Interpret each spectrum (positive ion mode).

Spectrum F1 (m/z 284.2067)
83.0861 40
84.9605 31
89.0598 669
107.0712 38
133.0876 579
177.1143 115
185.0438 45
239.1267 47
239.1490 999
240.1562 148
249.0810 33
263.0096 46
Likely formula C12H26O6 ([M+NH4]+, ion C12H30NO6+). Likely class: Organooxygen compounds. A better scan would help confirm this. Elutes at 0.9 min.
Peak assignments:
239.1490: C10H23O6+ loss of C2H7N
89.0598: C4H9O2+
83.0861: C6H11+
Candidates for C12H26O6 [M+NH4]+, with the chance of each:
3,6,9,12,15-Pentaoxaheptadecan-1-ol, CCOCCOCCOCCOCCOCCO, p=39%
none of these, p=61%

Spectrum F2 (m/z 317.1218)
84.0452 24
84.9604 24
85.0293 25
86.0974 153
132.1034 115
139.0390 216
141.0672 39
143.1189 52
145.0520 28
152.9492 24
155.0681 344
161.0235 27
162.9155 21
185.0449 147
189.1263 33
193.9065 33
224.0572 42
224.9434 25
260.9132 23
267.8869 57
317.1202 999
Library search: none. No confident formula. Mass differences fit C6H10O5 to 155.0681. Low-mass fragments fit 86.0974 C5H12N+, 85.0293 C4H5O2+, 84.0452 C4H6NO+. Elutes at 1.0 min.

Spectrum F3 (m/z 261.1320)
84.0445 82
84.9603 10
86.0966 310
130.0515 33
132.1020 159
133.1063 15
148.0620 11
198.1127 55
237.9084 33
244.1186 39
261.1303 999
Likely inorganic or metal-containing ion. A better scan would help confirm this. Elutes at 1.0 min.

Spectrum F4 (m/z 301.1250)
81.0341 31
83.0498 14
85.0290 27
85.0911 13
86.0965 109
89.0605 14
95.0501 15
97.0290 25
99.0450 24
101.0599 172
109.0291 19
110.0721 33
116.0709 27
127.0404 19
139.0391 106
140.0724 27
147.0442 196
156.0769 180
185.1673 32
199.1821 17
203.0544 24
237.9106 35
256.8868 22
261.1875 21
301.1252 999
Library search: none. No confident formula. Low-mass fragments fit 109.0291 C6H5O2+, 101.0599 C5H9O2+, 99.0450 C5H7O2+, 97.0290 C5H5O2+, 95.0501 C6H7O+, 89.0605 C4H9O2+, 86.0965 C5H12N+, 85.0290 C4H5O2+, 83.0498 C5H7O+, 81.0341 C5H5O+. Elutes at 1.0 min.

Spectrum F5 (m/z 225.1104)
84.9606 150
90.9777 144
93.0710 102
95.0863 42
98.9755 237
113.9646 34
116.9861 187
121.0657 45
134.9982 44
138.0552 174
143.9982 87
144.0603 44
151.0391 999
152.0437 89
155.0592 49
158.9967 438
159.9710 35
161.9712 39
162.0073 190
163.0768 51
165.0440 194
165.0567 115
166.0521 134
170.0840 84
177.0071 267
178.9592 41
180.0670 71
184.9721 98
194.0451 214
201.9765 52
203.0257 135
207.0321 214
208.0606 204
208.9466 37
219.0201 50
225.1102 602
Ion formula probably C10H18NaO4+. A better scan would help confirm this. Much of the strong signal is not assigned to this ion. Elutes at 1.0 min.

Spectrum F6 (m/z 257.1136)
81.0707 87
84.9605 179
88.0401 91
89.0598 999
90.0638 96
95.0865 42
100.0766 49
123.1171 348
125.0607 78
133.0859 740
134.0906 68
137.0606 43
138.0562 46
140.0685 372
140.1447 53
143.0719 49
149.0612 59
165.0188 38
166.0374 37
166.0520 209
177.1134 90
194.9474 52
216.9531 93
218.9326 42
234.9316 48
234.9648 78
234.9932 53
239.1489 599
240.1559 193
Ion formula probably C11H17N2O5+. A better scan would help confirm this. Elutes at 1.0 min.
Peak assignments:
166.0520: C11H6N2+•
137.0606: C8H9O2+
133.0859: C6H13O3+
125.0607: C7H9O2+
123.1171: C9H15+
100.0766: C5H10NO+
95.0865: C7H11+
89.0598: C4H9O2+
88.0401: C3H6NO2+
81.0707: C6H9+

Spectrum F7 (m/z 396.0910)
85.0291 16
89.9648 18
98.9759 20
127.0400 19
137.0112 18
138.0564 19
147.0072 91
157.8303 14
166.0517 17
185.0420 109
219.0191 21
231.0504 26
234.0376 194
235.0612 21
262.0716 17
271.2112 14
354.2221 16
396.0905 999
[M+Na]+ of C15H19NO10; probably DIMBOA + O-Hex, COc1ccc2c(c1)OC(OC1OC(CO)C(O)C(O)C1O)C(=O)N2O or a near isomer. Elutes at 1.0 min.
Peak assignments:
396.0905: precursor
262.0716: C13H12NO5+
235.0612: C12H11O5+
234.0376: C9H9NNaO5+
231.0504: C9H11O7+
185.0420: C6H10NaO5+
85.0291: C4H5O2+
Candidates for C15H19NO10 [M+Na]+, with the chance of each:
DIMBOA + O-Hex, COc1ccc2c(c1)OC(OC1OC(CO)C(O)C(O)C1O)C(=O)N2O, p=32%
O=C1C(OC2OC(CO)C(O)C(O)C2O)Oc2cc(CO)ccc2N1O, p=5%
COC(=O)CC(C=CC(=O)O)=C(C#N)OC1OC(CO)C(O)C(O)C1O, p=3%
none of these, p=60%

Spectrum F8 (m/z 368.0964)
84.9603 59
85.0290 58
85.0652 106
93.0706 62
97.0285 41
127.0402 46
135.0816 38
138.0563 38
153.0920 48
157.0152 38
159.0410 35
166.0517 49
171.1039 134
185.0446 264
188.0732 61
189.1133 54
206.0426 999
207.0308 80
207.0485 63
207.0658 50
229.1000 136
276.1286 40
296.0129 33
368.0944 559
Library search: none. No confident formula. Mass differences fit C6H10O5 to 206.0426. Low-mass fragments fit 93.0706 C7H9+, 85.0652 C5H9O+, 85.0290 C4H5O2+. Elutes at 1.0 min.

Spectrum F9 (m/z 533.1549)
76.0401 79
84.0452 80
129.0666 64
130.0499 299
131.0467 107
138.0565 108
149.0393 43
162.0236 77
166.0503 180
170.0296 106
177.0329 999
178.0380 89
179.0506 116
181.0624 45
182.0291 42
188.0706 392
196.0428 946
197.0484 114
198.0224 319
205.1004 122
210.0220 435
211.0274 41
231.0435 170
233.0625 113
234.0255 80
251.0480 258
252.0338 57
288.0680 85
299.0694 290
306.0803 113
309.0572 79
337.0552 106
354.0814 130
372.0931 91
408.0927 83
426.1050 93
Likely formula C20H28N4O11S ([M+H]+, ion C20H29N4O11S+). Elutes at 1.0 min.
Peak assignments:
408.0927: C18H18NO10+
372.0931: C15H18NO10+
306.0803: C15H16NO4S+
299.0694: C12H15N2O5S+
234.0255: C7H8NO8+
210.0220: C9H8NO3S+
198.0224: C8H8NO3S+
196.0428: C9H10NO2S+
188.0706: C11H10NO2+
182.0291: C4H8NO7+
179.0506: C8H9N3S+•
170.0296: C3H8NO7+
166.0503: C8H8NO3+
130.0499: C5H8NO3+
129.0666: C5H9N2O2+
84.0452: C4H6NO+
76.0401: C2H6NO2+

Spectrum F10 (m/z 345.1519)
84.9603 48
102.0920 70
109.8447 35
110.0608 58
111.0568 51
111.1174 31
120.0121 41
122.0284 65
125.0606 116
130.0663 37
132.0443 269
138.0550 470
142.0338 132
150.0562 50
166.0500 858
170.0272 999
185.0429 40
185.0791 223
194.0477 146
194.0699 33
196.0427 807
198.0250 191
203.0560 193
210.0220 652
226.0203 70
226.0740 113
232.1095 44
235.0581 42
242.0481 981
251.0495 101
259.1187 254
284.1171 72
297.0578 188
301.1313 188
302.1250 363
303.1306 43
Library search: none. No confident formula. Low-mass fragments fit 125.0606 C7H9O2+, 110.0608 C6H8NO+, 102.0920 C5H12NO+. Elutes at 1.0 min.

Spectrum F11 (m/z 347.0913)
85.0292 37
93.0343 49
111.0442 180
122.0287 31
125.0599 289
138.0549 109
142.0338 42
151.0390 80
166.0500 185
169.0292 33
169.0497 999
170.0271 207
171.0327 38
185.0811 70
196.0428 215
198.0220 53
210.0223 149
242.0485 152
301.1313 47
Likely formula C13H18N2O7S ([M+H]+, ion C13H19N2O7S+). A better scan would help confirm this. Elutes at 1.0 min.
Peak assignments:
242.0485: C10H12NO4S+
210.0223: C9H8NO3S+
198.0220: C8H8NO3S+
196.0428: C9H10NO2S+
185.0811: C9H13O4+
170.0271: C7H8NO2S+
169.0497: C8H9O4+
166.0500: C8H8NO3+
151.0390: C8H7O3+
142.0338: C2H8NO6+
138.0549: C7H8NO2+
125.0599: C7H9O2+
111.0442: C6H7O2+
93.0343: C6H5O+

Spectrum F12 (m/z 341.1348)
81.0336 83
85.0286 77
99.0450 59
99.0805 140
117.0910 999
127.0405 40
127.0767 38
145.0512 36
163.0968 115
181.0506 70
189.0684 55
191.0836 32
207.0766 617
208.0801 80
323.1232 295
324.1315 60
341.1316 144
Ion formula probably C15H21N2O7+. Elutes at 1.0 min.
Peak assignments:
341.1316: precursor
323.1232: C15H19N2O6+ loss of H2O
207.0766: C10H11N2O3+
181.0506: C9H9O4+
163.0968: C7H15O4+
117.0910: C6H13O2+
99.0805: C6H11O+
99.0450: C5H7O2+
85.0286: C4H5O2+
81.0336: C5H5O+

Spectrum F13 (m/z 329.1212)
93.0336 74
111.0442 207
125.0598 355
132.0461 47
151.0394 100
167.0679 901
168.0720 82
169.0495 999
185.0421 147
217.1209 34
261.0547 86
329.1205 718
Likely formula C13H22O8 ([M+Na]+, ion C13H22NaO8+). Elutes at 1.0 min.
Peak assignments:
329.1205: precursor
185.0421: C6H10NaO5+
169.0495: C8H9O4+
167.0679: C7H12NaO3+
151.0394: C8H7O3+
125.0598: C7H9O2+
111.0442: C6H7O2+
93.0336: C6H5O+

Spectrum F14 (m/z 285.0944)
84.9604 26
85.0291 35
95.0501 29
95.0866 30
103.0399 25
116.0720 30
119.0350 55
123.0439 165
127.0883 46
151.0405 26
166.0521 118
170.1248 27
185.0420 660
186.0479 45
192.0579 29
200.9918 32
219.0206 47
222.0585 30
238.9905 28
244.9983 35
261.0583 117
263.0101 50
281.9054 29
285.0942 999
Likely formula C11H18O7 ([M+Na]+, ion C11H18NaO7+). A better scan would help confirm this. Elutes at 1.1 min.
Peak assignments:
285.0942: precursor
185.0420: C6H10NaO5+
123.0439: C7H7O2+
95.0501: C6H7O+
85.0291: C4H5O2+

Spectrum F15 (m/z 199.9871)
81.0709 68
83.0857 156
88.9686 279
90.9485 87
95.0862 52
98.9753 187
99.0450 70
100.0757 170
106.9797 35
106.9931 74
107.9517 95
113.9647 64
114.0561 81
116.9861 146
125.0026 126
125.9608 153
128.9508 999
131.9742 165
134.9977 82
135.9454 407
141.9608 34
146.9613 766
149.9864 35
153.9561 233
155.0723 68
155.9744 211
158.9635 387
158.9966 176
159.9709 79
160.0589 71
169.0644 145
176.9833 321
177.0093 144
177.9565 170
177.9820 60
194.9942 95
Likely inorganic or metal-containing ion. Elutes at 1.1 min.

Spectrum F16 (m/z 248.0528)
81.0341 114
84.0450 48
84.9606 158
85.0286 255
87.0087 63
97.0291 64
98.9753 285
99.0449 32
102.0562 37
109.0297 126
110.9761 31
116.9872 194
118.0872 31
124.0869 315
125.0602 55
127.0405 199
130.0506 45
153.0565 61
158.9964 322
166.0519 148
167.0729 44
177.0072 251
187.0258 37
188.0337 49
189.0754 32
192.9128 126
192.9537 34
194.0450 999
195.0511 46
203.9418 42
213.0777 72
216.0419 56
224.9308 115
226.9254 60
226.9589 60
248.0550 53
Ion formula probably C10H11NNaO5+. This ion alone may not settle the call. Elutes at 1.1 min.

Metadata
Organism or sample type: Zea mays
Acquired on: Q-Exactive
Preparation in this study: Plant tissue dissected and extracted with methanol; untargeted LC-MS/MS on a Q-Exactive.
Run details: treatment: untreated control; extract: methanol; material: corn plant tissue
Study: Corn-Bacillus Interaction V
